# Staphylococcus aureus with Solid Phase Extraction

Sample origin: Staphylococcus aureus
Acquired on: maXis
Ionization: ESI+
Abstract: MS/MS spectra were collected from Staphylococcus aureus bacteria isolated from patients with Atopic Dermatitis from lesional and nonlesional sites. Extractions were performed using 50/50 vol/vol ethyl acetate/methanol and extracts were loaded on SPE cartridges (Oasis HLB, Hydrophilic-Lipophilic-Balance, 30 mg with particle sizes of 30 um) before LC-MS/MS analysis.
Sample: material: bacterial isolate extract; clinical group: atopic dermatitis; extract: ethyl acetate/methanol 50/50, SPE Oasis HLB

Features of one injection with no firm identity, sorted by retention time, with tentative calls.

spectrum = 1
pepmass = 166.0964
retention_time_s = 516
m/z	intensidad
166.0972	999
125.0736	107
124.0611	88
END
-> Best ion formula, uncertain: C8H12N3O+. A better scan would help confirm this.

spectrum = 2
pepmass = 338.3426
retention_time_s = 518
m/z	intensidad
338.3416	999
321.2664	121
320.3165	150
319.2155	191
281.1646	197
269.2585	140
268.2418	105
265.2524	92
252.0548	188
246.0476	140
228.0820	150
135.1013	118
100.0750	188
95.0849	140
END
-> Best ion formula, uncertain: C22H44NO+. A better scan would help confirm this.

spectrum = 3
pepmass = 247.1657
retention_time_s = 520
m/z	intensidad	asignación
247.1663	658	C12H19N6+ (precursor)
206.1379	126	C10H16N5+ loss of C2H3N
189.1040	96
165.1132	98	C8H13N4+ loss of C4H6N2
164.0947	143
148.0795	63
125.0880	187
124.1370	28
124.0876	999	C6H10N3+ loss of C6H9N3
123.9375	115
107.0580	129
80.9469	115
END
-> Composition C12H19N6+; not identified further. A better scan would help confirm this. Confidence 0.97.

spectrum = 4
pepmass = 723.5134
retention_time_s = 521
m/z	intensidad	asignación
633.3342	87
553.5009	155
552.5015	221
552.4532	160
551.5038	999	C35H67O4+ loss of C3H9O6P
551.4113	69
461.2686	111
359.2058	76	C18H31O7+
327.2800	69
299.2381	86	C21H31O+
291.2101	132
157.1143	92
145.0878	94
135.8869	71
END
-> Ion C38H76O10P+, likely [M+H]+ of C38H75O10P; structure open. Likely class: Glycerophospholipids. Confidence 0.89.

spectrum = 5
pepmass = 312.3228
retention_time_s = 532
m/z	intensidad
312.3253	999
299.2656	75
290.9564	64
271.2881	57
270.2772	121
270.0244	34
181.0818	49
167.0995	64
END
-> Composition C20H42NO+; not identified further. A better scan would help confirm this.

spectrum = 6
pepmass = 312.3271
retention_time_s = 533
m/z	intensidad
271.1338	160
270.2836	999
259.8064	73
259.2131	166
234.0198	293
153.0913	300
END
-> Best ion formula, uncertain: C20H42NO+. A better scan would help confirm this.

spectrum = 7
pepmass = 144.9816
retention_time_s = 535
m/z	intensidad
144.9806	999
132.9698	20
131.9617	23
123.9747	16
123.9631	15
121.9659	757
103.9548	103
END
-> Likely inorganic or metal-containing ion. Confidence 0.80.

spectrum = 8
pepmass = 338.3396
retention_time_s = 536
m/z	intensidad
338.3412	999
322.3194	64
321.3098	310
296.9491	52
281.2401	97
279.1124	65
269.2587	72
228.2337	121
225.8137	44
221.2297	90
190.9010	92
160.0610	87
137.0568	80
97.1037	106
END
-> Best ion formula, uncertain: C22H44NO+. A better scan would help confirm this.

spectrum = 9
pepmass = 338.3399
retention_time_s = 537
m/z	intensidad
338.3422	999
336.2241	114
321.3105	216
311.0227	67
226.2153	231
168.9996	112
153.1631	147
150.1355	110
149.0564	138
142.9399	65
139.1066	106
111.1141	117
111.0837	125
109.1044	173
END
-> Best ion formula, uncertain: C22H44NO+.

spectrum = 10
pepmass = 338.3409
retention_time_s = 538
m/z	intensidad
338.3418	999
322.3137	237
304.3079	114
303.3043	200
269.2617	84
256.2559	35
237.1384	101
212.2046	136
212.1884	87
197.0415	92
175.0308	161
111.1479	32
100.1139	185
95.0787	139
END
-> Best ion formula, uncertain: C22H44NO+. A better scan would help confirm this.

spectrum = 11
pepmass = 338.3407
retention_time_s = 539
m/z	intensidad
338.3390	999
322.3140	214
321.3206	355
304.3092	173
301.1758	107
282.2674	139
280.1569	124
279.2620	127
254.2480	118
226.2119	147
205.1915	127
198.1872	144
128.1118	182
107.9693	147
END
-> Best ion formula, uncertain: C22H44NO+. A better scan would help confirm this. Much of the strong signal is not assigned to this ion.

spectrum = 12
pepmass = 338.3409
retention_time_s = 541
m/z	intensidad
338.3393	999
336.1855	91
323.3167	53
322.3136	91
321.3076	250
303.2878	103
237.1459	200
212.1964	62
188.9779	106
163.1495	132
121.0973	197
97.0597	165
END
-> Best ion formula, uncertain: C22H44NO+.

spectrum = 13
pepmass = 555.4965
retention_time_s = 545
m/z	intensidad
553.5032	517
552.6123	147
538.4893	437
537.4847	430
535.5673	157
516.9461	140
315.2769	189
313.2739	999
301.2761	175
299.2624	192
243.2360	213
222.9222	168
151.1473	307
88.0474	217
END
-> Best ion formula, uncertain: C34H67O5+.

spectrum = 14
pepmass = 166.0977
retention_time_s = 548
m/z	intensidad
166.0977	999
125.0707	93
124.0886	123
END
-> Composition C8H12N3O+; not identified further.

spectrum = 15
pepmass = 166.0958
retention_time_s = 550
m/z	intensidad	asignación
166.0954	999	C8H12N3O+ (precursor)
162.9613	80
125.0779	70
124.0866	242	C6H10N3+ loss of C2H2O
124.0644	41
END
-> Ion C8H12N3O+, likely [M+H]+ of C8H11N3O; structure open. A better scan would help confirm this. Confidence 0.86.
Ranked candidates for C8H11N3O [M+H]+: 28% N-(4,6-dimethylpyrimidin-2-yl)acetamide, CC(=O)Nc1nc(C)cc(C)n1; 4% N-(2,4-diaminophenyl)acetamide, CC(=O)Nc1ccc(N)cc1N; 68% other

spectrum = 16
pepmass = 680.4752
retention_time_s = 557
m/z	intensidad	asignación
678.4132	244
677.4123	136
665.4617	292
664.4551	566
663.4497	999	C42H64O4P+ loss of NH3
607.3840	157	C38H56O4P+ loss of C4H11N
551.3340	193
549.3212	122
495.2735	435
493.2448	173
439.2010	879	C26H32O4P+
383.1440	136
328.0834	129
327.0831	336
END
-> [M+NH4]+ of C42H63O4P; best candidate, uncertain: Tris(2,4-di-tert-butylphenyl)phosphate, CC(C)(C)c1ccc(OP(=O)(Oc2ccc(C(C)(C)C)cc2C(C)(C)C)Oc2ccc(C(C)(C)C)cc2C(C)(C)C)c(C(C)(C)C)c1. A better scan would help confirm this. Confidence 0.59.
Ranked candidates for C42H63O4P [M+NH4]+: 59% Tris(2,4-di-tert-butylphenyl)phosphate, CC(C)(C)c1ccc(OP(=O)(Oc2ccc(C(C)(C)C)cc2C(C)(C)C)Oc2ccc(C(C)(C)C)cc2C(C)(C)C)c(C(C)(C)C)c1; 41% other

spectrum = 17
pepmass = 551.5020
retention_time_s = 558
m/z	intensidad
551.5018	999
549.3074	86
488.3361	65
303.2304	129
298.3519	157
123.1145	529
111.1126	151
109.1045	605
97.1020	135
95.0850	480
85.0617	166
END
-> Best ion formula, uncertain: C35H67O4+. Another ion of the same compound would help confirm this.

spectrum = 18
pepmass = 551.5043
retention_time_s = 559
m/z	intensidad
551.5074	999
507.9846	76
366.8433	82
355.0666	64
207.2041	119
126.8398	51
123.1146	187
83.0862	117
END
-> Best ion formula, uncertain: C35H67O4+. Another ion of the same compound would help confirm this.

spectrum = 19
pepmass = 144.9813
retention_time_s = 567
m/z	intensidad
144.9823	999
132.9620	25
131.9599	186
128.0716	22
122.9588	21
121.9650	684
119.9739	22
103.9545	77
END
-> Likely inorganic or metal-containing ion. Confidence 0.80.

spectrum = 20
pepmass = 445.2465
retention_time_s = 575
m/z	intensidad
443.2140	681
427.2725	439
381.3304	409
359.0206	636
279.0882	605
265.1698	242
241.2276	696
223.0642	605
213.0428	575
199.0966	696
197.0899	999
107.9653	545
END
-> Ranked ion formulas (unconfirmed): C28H33N2O3+ 0.27.

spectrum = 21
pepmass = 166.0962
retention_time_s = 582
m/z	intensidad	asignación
166.0983	999	C8H12N3O+ (precursor)
137.0688	72	C7H9N2O+ loss of CH3N
125.0925	256
125.0595	96
124.0837	108
END
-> Ion C8H12N3O+, likely [M+H]+ of C8H11N3O; structure open. A better scan would help confirm this. Confidence 0.79.

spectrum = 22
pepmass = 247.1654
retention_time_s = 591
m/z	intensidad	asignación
247.1640	597	C12H19N6+ (precursor)
206.1402	225	C10H16N5+ loss of C2H3N
189.1138	171	C10H13N4+ loss of C2H6N2
149.0840	56
148.0876	48	C8H10N3+ loss of C4H9N3
126.0621	35
125.0944	41
124.0860	999	C6H10N3+ loss of C6H9N3
END
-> Best ion formula, uncertain: C12H19N6+. A better scan would help confirm this. Confidence 0.90.

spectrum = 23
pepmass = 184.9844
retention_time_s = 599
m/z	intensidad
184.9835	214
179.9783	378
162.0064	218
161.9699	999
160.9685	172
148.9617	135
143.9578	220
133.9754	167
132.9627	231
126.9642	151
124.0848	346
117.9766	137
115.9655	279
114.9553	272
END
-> Likely inorganic or metal-containing ion. A better scan would help confirm this. Confidence 0.78.

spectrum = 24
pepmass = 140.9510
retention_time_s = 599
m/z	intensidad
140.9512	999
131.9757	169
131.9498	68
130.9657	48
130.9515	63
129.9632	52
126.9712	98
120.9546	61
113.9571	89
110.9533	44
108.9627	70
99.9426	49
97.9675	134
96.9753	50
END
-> Likely inorganic or metal-containing ion. A better scan would help confirm this. Confidence 0.78.
